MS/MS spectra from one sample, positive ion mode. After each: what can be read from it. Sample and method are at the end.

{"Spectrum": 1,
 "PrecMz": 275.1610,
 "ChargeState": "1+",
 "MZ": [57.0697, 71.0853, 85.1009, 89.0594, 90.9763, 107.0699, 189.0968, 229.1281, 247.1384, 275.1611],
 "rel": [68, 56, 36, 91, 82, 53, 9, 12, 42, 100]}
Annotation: Likely formula C15H24O3 ([M+Na]+, ion C15H24NaO3+). Another ion of the same compound would help confirm this. Retention 6.5 min.

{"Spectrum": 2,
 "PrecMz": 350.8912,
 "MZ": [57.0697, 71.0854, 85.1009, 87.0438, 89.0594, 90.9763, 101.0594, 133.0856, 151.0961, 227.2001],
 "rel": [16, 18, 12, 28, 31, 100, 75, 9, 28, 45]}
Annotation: By mass alone: 101.0594 C5H9O2+, 89.0594 C4H9O2+, 87.0438 C4H7O2+, 71.0854 C5H11+, 57.0697 C4H9+. Possible markers: 89.0594 (polyethylene glycol unit). Retention 6.5 min.

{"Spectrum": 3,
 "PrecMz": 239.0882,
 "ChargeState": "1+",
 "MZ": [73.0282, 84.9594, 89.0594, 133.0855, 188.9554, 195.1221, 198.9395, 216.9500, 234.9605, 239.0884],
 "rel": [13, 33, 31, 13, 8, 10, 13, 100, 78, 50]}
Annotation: Ion formula probably C10H16NaO5+. The call may need more than this one scan. Some main peaks are unassigned, so the spectrum may be mixed. Retention 6.5 min.

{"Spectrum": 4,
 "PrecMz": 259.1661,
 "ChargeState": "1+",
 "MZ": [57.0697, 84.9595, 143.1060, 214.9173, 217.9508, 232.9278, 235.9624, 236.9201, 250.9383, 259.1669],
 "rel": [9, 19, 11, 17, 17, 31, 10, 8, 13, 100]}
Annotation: The ion is C15H24NaO2+. Another ion of the same compound would help confirm this. Retention 6.5 min.

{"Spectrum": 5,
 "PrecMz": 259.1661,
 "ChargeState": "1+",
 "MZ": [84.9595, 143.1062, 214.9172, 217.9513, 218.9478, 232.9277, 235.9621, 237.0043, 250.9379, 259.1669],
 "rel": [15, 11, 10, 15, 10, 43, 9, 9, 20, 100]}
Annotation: The ion is C15H24NaO2+. Another ion of the same compound would help confirm this. Retention 6.5 min.

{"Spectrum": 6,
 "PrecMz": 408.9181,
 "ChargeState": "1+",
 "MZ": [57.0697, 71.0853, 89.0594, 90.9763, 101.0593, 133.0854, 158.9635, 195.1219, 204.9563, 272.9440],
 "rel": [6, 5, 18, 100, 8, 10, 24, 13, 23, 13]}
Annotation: Reads as inorganic or metal-containing ion. A better scan would help confirm this. Retention 6.5 min.

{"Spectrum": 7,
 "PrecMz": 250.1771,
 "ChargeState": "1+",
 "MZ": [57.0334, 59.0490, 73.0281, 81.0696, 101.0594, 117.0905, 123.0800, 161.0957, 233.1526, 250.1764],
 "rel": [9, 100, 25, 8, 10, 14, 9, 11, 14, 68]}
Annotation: By mass alone: 117.0905 C6H13O2+, 101.0594 C5H9O2+, 73.0281 C3H5O2+, 59.0490 C3H7O+, 57.0334 C3H5O+. Retention 6.5 min.

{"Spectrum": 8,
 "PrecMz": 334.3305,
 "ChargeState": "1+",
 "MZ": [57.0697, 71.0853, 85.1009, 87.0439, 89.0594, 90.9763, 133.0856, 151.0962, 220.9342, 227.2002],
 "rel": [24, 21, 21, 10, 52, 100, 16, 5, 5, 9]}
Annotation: Likely formula C19H40O3 ([M+NH4]+, ion C19H44NO3+). A better scan would help confirm this. Retention 6.5 min.
Chance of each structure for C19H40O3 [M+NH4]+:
- 2-(2-pentadecoxyethoxy)ethanol, CCCCCCCCCCCCCCCOCCOCCO: 33%
- something else: 67%

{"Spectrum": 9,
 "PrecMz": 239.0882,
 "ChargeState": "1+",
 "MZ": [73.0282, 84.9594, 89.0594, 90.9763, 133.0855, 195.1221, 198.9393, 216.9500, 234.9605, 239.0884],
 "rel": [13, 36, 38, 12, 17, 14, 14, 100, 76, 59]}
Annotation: Ion formula probably C10H16NaO5+. The call may need more than this one scan. Some main peaks are unassigned, so the spectrum may be mixed. Retention 6.6 min.

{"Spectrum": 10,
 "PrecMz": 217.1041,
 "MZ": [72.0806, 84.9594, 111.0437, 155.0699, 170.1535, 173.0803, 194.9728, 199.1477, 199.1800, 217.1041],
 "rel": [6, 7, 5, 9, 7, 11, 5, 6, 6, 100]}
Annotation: By mass alone: 173.0803 C8H13O4+, 72.0806 C4H10N+. Retention 6.6 min.

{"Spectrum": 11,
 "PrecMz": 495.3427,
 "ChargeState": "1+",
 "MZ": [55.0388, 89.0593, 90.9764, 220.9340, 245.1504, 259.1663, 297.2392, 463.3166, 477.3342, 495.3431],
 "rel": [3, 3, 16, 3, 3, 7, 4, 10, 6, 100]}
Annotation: Losses from the precursor: CH4O to 463.3166. Ion formula probably C30H48NaO4+. The call may need more than this one scan. Retention 6.6 min.

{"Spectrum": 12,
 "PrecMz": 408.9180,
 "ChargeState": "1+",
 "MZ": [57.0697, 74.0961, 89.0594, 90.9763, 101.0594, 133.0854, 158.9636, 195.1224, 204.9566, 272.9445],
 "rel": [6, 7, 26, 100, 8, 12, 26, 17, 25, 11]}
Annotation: Reads as inorganic or metal-containing ion. A better scan would help confirm this. Retention 6.6 min.

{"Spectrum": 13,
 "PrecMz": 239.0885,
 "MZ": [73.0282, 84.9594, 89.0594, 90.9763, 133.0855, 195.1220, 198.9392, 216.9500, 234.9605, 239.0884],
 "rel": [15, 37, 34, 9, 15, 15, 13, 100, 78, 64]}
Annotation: By mass alone: 133.0855 C6H13O3+, 89.0594 C4H9O2+, 73.0282 C3H5O2+. Possible markers: 133.0855 (polyethylene glycol unit), 89.0594 (polyethylene glycol unit). Retention 6.6 min.

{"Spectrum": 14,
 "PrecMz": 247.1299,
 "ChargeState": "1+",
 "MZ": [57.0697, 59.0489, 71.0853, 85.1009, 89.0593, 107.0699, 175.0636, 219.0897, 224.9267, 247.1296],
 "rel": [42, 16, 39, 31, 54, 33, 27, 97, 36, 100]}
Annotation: By mass alone: 107.0699 C4H11O3+, 89.0593 C4H9O2+, 85.1009 C6H13+, 71.0853 C5H11+, 57.0697 C4H9+. Possible markers: 89.0593 (polyethylene glycol unit). Retention 6.6 min.

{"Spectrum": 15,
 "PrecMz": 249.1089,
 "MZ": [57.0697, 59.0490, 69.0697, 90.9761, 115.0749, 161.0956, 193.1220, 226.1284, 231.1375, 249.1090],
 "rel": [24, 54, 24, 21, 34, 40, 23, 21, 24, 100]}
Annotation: Ion formula probably C12H18NaO4+. Another ion of the same compound would help confirm this. Retention 6.6 min.

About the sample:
Organism or sample type: Archangium primigenium
Instrument: Orbitrap Fusion
Sample metadata: method: Orbitrap Fusion
Study: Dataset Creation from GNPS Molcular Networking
